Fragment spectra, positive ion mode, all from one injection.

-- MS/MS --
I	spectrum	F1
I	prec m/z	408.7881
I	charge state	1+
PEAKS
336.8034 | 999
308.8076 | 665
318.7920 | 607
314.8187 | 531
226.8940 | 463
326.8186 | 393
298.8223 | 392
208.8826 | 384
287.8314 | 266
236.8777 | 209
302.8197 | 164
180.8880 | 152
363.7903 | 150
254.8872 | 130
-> Likely inorganic or metal-containing ion. Confidence 0.80. It comes off at 1020 s.

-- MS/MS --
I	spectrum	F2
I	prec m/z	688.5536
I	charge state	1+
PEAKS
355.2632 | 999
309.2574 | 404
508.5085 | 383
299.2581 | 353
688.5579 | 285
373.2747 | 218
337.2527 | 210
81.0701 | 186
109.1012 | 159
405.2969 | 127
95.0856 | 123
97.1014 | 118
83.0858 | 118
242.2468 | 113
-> Tentative formulas, best first: C42H74NO6+ (85% of fragment height). Under C42H74NO6+: main product ions: 508.5085 C33H66NO2+, 373.2747 C24H37O3+, 355.2632 C24H35O2+, 337.2527 C24H33O+, 309.2574 C23H33+, 299.2581 C18H35O3+, 109.1012 C8H13+, 97.1014 C7H13+, 95.0856 C7H11+, 83.0858 C6H11+, 81.0701 C6H9+. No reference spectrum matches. It comes off at 756 s.

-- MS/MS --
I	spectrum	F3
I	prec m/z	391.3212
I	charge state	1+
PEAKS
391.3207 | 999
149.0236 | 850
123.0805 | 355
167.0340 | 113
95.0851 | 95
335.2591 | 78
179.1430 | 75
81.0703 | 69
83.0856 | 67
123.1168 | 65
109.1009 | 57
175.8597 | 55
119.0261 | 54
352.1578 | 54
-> Best ion formula, uncertain: C25H43O3+. It comes off at 746 s.

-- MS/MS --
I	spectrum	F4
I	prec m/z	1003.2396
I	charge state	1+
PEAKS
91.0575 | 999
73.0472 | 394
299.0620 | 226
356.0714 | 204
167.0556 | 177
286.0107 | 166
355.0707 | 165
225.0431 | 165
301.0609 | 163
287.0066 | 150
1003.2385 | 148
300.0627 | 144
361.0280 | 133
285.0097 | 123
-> No confident formula. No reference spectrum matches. It comes off at 913 s.

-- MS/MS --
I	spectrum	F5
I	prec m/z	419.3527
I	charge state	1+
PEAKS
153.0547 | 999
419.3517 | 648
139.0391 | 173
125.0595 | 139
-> Best ion formula, uncertain: C27H47O3+. Confidence 0.86. It comes off at 816 s.
Assigned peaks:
  419.3517 C27H47O3+ (precursor)
  153.0547 C8H9O3+
  139.0391 C7H7O3+
  125.0595 C7H9O2+

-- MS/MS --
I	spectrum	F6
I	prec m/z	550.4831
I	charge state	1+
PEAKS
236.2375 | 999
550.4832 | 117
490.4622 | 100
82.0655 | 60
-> A weak lead: Cer 34:3;O3, C34H63NO4, [M+H]+. Confidence 0.62. It comes off at 810 s.
Assigned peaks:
  550.4832 C34H64NO4+ (precursor)
  490.4622 C32H60NO2+ (C2H4O2 lost)
  236.2375 C16H30N+
  82.0655 C5H8N+

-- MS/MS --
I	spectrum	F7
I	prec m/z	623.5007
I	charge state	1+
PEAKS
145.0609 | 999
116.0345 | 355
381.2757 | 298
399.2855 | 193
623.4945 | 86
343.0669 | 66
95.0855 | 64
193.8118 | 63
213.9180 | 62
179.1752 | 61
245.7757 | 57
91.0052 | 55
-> Tentative formulas, best first: C36H67N2O6+ (71% of fragment height). Under C36H67N2O6+: peaks explained: 399.2855 C21H39N2O5+, 381.2757 C21H37N2O4+, 145.0609 C5H9N2O3+, 116.0345 C4H6NO3+, 95.0855 C7H11+. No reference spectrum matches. It comes off at 806 s.

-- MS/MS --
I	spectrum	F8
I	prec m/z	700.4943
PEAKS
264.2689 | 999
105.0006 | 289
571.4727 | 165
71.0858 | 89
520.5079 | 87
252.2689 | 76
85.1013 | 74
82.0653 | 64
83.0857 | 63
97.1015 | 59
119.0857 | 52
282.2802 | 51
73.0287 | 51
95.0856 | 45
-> By mass alone: 119.0857 C9H11+, 97.1015 C7H13+, 85.1013 C6H13+, 83.0857 C6H11+, 82.0653 C5H8N+, 73.0287 C3H5O2+, 71.0858 C5H11+. No confident formula. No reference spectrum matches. It comes off at 785 s.

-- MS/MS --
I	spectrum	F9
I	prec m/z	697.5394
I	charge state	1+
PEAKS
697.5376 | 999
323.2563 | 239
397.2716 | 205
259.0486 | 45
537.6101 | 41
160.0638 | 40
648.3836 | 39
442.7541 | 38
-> C42H74NaO6+; most likely C42H74O6 as [M+Na]+. No structure assigned. Likely class: Steroids and steroid derivatives. Another ion of the same compound would help confirm this. Confidence 0.83. It comes off at 764 s.
Assigned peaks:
  697.5376 C42H74NaO6+ (precursor)
  397.2716 C24H38NaO3+
  323.2563 C18H36NaO3+

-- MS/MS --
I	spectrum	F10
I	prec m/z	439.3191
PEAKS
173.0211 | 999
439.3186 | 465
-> Best ion formula, uncertain: C27H44NaO3+. Confidence 0.51. It comes off at 799 s.
Assigned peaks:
  439.3186 C27H44NaO3+ (precursor)
  173.0211 C8H6NaO3+

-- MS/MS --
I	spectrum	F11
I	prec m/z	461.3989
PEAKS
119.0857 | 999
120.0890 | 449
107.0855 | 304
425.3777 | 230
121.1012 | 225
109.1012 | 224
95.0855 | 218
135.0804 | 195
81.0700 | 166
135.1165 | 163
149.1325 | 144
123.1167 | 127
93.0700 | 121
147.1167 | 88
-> C30H53O3+; most likely C30H52O3 as [M+H]+. No structure assigned. Likely class: Prenol lipids. Confidence 0.88. It comes off at 747 s.
Ranked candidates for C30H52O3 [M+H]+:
  Protopanaxadiol, CC(C)=CCCC(C)(O)C1CCC2(C)C1C(O)CC1C3(C)CCC(O)C(C)(C)C3CCC12C, p=35%
  Neopanaxadiol, CC(=CCCC(C)(C)O)C1CCC2(C)C1C(O)CC1C3(C)CCC(O)C(C)(C)C3CCC12C, p=7%
  Panaxadiol, CC1(C)CCCC(C)(C2CCC3(C)C2C(O)CC2C4(C)CCC(O)C(C)(C)C4CCC23C)O1, p=5%
  none of these, p=53%
Assigned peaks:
  425.3777 C30H49O+ (2 H2O lost)
  149.1325 C11H17+
  147.1167 C11H15+
  135.1165 C10H15+
  135.0804 C9H11O+
  123.1167 C9H15+
  119.0857 C9H11+
  109.1012 C8H13+
  107.0855 C8H11+
  95.0855 C7H11+
  93.0700 C7H9+
  81.0700 C6H9+

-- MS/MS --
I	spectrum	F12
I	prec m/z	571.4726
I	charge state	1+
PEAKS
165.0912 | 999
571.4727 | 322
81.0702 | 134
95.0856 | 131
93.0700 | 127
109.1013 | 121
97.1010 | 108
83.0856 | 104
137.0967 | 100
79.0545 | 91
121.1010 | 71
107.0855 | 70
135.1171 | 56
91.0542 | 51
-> Best ion formula, uncertain: C37H63O4+. Confidence 0.56. It comes off at 753 s.
Assigned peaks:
  571.4727 C37H63O4+ (precursor)
  165.0912 C10H13O2+
  137.0967 C9H13O+
  135.1171 C10H15+
  109.1013 C8H13+
  107.0855 C8H11+
  97.1010 C7H13+
  95.0856 C7H11+
  93.0700 C7H9+
  91.0542 C7H7+
  83.0856 C6H11+
  81.0702 C6H9+
  79.0545 C6H7+

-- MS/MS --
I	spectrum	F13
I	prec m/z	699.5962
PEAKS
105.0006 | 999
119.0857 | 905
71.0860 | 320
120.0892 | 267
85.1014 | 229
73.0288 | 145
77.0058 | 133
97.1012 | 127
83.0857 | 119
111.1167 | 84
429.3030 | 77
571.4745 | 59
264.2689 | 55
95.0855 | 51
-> Best ion formula, uncertain: C42H83O5S+. Confidence 0.52. It comes off at 784 s.
Ranked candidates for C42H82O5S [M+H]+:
  octadecyl 3-(3-octadecoxy-3-oxopropyl)sulfinylpropanoate, CCCCCCCCCCCCCCCCCCOC(=O)CCS(=O)CCC(=O)OCCCCCCCCCCCCCCCCCC, p=10%
  CCCCCCCCCCCCCCCCCCOC(=O)CCSCCC(=O)OCCCCCCCCCCCCCCCCCCO (in silico), p=5%
  none of these, p=85%
Assigned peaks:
  571.4745 C34H67O4S+ (C8H16O lost)
  429.3030 C24H45O4S+
  119.0857 C9H11+
  111.1167 C8H15+
  105.0006 C3H5O2S+
  97.1012 C7H13+
  95.0855 C7H11+
  85.1014 C6H13+
  83.0857 C6H11+
  77.0058 C2H5OS+
  73.0288 C3H5O2+
  71.0860 C5H11+

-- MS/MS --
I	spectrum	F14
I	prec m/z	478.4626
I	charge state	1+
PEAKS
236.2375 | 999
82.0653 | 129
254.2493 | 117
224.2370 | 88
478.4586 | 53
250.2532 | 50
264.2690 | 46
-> Probably Cer 31:1;O2, C31H61NO3, as [M+H-H2O]+. Confidence 0.81. It comes off at 783 s.
Assigned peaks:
  478.4586 C31H60NO2+ (precursor)
  264.2690 C18H34N+
  250.2532 C17H32N+
  236.2375 C16H30N+
  224.2370 C15H30N+
  82.0653 C5H8N+

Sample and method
Listed for the study as a whole: Homo sapiens, Solanum lycopersicum
Acquired on: Q Exactive
Group: mixture percent fecal 1_fecal 2_tomato_serum: 0_50_0_50
Method: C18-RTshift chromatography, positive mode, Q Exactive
Material: mixture of extracts
Extract: 70/30 methanol/water, SPE
Dataset: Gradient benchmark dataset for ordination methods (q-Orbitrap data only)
